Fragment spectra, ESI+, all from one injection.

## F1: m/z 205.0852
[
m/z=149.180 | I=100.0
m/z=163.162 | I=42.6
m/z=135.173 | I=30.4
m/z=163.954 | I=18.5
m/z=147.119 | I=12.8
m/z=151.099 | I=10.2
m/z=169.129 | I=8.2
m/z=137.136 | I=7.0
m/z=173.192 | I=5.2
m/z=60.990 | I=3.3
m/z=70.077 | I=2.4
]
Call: Ion formula probably C12H13O3+. This scan alone may not settle the call. Some main peaks are unassigned, so the spectrum may be mixed. Retention time: 2182 s.

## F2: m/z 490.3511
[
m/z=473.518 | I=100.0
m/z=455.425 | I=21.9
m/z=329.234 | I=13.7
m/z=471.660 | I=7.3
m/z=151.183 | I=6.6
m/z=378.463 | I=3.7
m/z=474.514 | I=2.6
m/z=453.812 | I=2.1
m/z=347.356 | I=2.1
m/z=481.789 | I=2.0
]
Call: Ion formula probably C29H48NO5+. This scan alone may not settle the call. Some main peaks are unassigned, so the spectrum may be mixed. Retention time: 2172 s.

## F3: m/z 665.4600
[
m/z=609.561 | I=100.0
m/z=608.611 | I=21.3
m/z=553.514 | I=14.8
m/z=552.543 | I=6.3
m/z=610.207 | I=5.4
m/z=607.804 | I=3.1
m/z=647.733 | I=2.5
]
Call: Ion formula probably C42H64O4P+. What was isolated is the M+2 isotope of that ion. Retention time: 2189 s.

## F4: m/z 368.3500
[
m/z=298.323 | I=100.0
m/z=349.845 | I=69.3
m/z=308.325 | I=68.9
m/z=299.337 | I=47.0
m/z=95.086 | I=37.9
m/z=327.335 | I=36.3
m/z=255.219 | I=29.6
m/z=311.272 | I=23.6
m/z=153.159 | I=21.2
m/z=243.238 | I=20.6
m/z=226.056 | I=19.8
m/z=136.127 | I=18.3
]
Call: Ion formula probably C23H46NO2+. This scan alone may not settle the call. Some main peaks are unassigned, so the spectrum may be mixed. Retention time: 2157 s.

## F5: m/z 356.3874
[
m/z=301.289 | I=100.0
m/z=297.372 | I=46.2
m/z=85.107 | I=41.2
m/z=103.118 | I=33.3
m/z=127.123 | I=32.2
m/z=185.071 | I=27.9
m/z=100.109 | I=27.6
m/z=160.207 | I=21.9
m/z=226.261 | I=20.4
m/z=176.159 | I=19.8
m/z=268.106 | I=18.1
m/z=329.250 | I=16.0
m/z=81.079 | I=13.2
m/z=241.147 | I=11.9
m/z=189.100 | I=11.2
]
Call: Ion formula probably C23H50NO+. This scan alone may not settle the call. Some main peaks are unassigned, so the spectrum may be mixed. Retention time: 2186 s.

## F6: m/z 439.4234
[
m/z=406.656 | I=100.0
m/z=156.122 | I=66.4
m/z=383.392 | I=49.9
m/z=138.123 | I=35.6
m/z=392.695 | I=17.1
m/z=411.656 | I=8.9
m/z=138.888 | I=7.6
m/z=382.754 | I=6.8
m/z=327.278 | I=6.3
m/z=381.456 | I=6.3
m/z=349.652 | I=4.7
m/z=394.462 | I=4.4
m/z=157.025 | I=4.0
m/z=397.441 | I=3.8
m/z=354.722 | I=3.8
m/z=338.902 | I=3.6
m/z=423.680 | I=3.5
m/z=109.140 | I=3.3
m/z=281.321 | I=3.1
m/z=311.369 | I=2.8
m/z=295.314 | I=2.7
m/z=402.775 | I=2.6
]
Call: Composition C27H55N2O2+; not identified further. This scan alone may not settle the call. Some main peaks are unassigned, so the spectrum may be mixed. Retention time: 2205 s.

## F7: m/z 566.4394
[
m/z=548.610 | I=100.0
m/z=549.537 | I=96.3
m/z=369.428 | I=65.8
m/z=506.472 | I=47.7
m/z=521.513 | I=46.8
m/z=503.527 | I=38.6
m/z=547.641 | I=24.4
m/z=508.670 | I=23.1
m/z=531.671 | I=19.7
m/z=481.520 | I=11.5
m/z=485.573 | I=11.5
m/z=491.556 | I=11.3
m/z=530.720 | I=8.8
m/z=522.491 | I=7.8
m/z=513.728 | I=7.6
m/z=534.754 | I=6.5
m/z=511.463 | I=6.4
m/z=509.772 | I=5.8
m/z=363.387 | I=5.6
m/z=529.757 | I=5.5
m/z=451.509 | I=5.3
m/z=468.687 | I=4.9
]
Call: Ion formula probably C33H60NO6+. This scan alone may not settle the call. Some main peaks are unassigned, so the spectrum may be mixed. Retention time: 2174 s.

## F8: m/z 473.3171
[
m/z=417.255 | I=100.0 | ion=C25H38O3P+
m/z=361.192 | I=37.8 | ion=C21H30O3P+
m/z=473.318 | I=17.0 | ion=C29H46O3P+ precursor
m/z=305.130 | I=2.9
m/z=356.389 | I=2.2
]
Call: C29H46O3P+; most likely C29H45O3P as [M+H]+. No structure assigned. Likely class: Benzene and substituted derivatives. Confidence 0.70. Retention time: 2229 s.
Chance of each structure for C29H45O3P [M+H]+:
CC(C)(C)c1ccc(OP(C)(=O)Oc2ccc(C(C)(C)C)cc2C(C)(C)C)c(C(C)(C)C)c1: 30%
bis(2,4-ditert-butylphenyl) methyl phosphite, COP(Oc1ccc(C(C)(C)C)cc1C(C)(C)C)Oc1ccc(C(C)(C)C)cc1C(C)(C)C: 11%
Cc1cc(C(C)(C)C)c(OP(O)Oc2ccc(C(C)(C)C)cc2C(C)(C)C)c(C(C)(C)C)c1: 4%
Cc1cc(C(C)(C)C)cc(C(C)(C)C)c1OP(O)Oc1ccc(C(C)(C)C)cc1C(C)(C)C: 3%
something else: 52%

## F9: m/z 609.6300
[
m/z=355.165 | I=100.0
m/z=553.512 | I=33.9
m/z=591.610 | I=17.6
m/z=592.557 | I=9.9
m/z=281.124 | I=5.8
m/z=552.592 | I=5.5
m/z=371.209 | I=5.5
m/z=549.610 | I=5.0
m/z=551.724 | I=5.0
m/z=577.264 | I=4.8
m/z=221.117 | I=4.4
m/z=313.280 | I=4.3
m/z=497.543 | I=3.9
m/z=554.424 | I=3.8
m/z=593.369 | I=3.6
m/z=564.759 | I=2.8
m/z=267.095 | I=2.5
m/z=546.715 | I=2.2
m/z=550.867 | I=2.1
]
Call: Likely siloxane background ion. This scan alone may not settle the call. Confidence 0.93. Retention time: 2194 s.

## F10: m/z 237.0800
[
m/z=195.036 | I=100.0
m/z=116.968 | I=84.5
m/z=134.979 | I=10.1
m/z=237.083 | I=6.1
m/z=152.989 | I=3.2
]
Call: Probably not a sample metabolite as such: calcium adduct ion, CaC8H21O3S+. Confidence 0.93. Retention time: 2218 s.

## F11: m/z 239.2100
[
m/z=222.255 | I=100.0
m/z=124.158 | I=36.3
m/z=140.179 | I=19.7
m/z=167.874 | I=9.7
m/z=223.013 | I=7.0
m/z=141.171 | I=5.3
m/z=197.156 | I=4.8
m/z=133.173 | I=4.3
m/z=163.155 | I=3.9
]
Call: Composition C14H27N2O+; not identified further. This scan alone may not settle the call. Some main peaks are unassigned, so the spectrum may be mixed. Retention time: 2220 s.

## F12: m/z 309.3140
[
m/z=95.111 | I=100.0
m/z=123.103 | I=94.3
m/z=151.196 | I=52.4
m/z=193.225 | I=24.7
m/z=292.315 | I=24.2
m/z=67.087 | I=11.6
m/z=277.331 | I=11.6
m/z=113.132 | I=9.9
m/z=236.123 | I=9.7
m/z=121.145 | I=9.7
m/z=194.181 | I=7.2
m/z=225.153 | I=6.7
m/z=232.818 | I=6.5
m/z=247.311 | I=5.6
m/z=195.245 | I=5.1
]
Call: Composition C21H41O+; not identified further. This scan alone may not settle the call. Some main peaks are unassigned, so the spectrum may be mixed. Retention time: 2186 s.

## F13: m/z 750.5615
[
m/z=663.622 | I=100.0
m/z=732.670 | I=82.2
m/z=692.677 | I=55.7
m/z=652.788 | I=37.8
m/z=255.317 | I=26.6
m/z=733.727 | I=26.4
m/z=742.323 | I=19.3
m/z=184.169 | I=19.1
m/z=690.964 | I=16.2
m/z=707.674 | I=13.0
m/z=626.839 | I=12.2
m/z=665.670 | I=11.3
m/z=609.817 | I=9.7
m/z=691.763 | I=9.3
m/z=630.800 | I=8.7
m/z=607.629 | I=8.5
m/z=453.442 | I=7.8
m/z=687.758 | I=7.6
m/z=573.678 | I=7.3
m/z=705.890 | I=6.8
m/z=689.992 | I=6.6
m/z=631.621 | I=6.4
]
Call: Ion formula probably C40H81NO9P+. This scan alone may not settle the call. Some main peaks are unassigned, so the spectrum may be mixed. Retention time: 2184 s.

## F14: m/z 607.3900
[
m/z=495.265 | I=100.0 | ion=C30H40O4P+
m/z=551.328 | I=60.0 | ion=C34H48O4P+
m/z=439.203 | I=52.6 | ion=C26H32O4P+
m/z=607.395 | I=6.1 | ion=C38H56O4P+ precursor
m/z=184.073 | I=4.7
m/z=95.086 | I=4.0
m/z=383.140 | I=3.8
m/z=109.101 | I=2.9
m/z=265.251 | I=2.0
]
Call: C38H56O4P+; most likely C38H55O4P as [M+H]+. No structure assigned. Confidence 0.86. Retention time: 2162 s.
Chance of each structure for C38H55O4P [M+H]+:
CC(C)(C)c1ccc(OP(=O)(Oc2ccc(C(C)(C)C)cc2C(C)(C)C)Oc2ccc(C(C)(C)C)cc2C(C)(C)C)cc1 (in silico): 16%
(2-tert-butylphenyl) bis(2,4-ditert-butylphenyl) phosphate, CC(C)(C)c1ccc(OP(=O)(Oc2ccccc2C(C)(C)C)Oc2ccc(C(C)(C)C)cc2C(C)(C)C)c(C(C)(C)C)c1: 4%
something else: 80%

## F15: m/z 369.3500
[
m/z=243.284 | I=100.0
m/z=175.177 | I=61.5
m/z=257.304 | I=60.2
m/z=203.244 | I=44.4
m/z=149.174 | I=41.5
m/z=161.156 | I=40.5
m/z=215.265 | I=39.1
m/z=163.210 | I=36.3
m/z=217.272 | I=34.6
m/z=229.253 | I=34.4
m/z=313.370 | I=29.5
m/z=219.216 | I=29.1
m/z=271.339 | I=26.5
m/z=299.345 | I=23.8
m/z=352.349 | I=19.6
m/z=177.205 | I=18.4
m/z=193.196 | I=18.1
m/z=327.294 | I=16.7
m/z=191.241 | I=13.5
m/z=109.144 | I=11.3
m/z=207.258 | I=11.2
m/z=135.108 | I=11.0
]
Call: Ion formula probably C27H45+. This scan alone may not settle the call. Some main peaks are unassigned, so the spectrum may be mixed. Retention time: 2220 s.

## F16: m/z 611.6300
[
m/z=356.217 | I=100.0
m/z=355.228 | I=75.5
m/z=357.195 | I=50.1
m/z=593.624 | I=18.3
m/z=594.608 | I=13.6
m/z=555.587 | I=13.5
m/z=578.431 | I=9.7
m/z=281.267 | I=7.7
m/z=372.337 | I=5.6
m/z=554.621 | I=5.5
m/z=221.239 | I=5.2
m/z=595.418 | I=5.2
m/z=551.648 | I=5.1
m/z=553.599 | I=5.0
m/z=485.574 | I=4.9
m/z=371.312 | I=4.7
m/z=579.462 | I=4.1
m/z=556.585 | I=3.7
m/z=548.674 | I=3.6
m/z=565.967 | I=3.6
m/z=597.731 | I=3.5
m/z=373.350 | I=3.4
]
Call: Likely siloxane background ion. This scan alone may not settle the call. Confidence 0.93. Retention time: 2203 s.

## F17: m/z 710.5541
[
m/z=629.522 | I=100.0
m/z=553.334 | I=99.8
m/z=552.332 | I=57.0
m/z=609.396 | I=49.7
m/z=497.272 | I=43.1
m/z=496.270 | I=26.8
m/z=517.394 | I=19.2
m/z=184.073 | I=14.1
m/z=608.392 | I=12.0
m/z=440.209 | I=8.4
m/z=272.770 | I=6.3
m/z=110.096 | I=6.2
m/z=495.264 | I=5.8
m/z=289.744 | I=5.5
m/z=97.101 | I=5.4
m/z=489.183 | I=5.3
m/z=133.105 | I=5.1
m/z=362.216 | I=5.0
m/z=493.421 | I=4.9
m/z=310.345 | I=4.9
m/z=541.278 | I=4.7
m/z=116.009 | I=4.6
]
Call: Fragments with one fitting formula: 110.096 C7H12N+, 97.101 C7H13+. Retention time: 2186 s.

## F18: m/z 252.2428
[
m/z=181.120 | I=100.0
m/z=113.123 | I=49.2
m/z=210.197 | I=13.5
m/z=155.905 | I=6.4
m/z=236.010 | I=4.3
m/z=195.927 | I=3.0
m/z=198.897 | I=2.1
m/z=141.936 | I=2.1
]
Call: Composition C15H30N3+; not identified further. This scan alone may not settle the call. Some main peaks are unassigned, so the spectrum may be mixed. Retention time: 2213 s.

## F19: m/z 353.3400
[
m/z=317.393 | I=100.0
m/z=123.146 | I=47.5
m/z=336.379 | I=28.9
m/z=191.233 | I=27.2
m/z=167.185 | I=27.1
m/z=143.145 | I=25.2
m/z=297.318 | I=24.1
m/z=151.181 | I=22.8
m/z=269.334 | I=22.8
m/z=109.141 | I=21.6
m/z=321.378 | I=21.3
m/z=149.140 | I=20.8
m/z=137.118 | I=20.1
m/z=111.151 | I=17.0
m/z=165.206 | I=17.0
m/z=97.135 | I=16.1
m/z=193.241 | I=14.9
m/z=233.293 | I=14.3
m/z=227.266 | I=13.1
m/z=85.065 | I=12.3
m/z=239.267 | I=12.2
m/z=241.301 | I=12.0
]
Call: Composition C23H45O2+; not identified further. This scan alone may not settle the call. Some main peaks are unassigned, so the spectrum may be mixed. Retention time: 2228 s.

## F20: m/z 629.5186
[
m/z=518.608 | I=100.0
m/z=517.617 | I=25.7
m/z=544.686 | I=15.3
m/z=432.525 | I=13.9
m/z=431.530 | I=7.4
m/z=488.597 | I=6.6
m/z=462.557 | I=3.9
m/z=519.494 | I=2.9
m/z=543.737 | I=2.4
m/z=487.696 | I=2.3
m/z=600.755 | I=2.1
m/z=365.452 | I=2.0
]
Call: Likely inorganic or metal-containing ion. This scan alone may not settle the call. Confidence 0.78. Retention time: 2200 s.

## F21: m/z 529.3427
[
m/z=417.219 | I=100.0 | ion=C24H34O4P+
m/z=361.157 | I=53.8 | ion=C20H26O4P+
m/z=305.094 | I=11.4 | ion=C16H18O4P+
m/z=473.282 | I=11.2 | ion=C28H42O4P+
m/z=211.052 | I=5.7 | ion=C10H12O3P+
m/z=300.910 | I=2.2
]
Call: Ion formula probably C32H50O4P+. Confidence 0.52. Retention time: 2178 s.

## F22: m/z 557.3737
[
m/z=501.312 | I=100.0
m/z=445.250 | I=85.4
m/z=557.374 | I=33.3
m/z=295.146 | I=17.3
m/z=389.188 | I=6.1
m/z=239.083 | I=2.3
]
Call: Losses from the precursor: C4H8 to 501.312. Ranked ion formulas (unconfirmed): C36H49N2O3+ (score 0.12, explains 100%). Retention time: 2171 s.

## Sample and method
Organism or sample type: Homo sapiens
MS platform: LTQ Orbitrap Velos
Treatment: mock infection
Material: primary human airway epithelial cells
Time: 12 h
Method: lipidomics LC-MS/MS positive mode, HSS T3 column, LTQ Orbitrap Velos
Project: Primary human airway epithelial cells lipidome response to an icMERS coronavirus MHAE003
